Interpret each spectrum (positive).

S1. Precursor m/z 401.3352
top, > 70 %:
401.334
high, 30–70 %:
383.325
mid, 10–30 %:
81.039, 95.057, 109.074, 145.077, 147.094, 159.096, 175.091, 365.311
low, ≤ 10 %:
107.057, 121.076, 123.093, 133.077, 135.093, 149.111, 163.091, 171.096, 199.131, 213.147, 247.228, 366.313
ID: Mass differences fit H2O to 383.325. Small ions: 121.076 C7H9N2+. tR 6.6 min.

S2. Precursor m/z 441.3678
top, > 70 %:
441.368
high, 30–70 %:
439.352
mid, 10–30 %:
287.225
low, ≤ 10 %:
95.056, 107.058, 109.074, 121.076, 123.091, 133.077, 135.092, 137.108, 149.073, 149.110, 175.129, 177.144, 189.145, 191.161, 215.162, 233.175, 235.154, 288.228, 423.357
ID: Mass differences fit H2O to 423.357. Small ions: 123.091 C7H11N2+, 121.076 C7H9N2+. tR 6.6 min.

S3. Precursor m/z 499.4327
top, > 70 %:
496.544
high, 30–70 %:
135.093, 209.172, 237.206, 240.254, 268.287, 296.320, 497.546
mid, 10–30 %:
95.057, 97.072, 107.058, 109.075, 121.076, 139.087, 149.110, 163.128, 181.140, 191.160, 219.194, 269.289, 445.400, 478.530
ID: Mass differences fit 3 H2O to 445.400. Small ions: 121.076 C7H9N2+. tR 6.7 min.

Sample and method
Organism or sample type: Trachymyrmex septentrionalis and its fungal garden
Mass spectrometer: impact HD
Material: fungus garden
Latitude and longitude as deposited: 39.92 N, 74.52 W
Extract: dichloromethane:methanol 2:1
Title: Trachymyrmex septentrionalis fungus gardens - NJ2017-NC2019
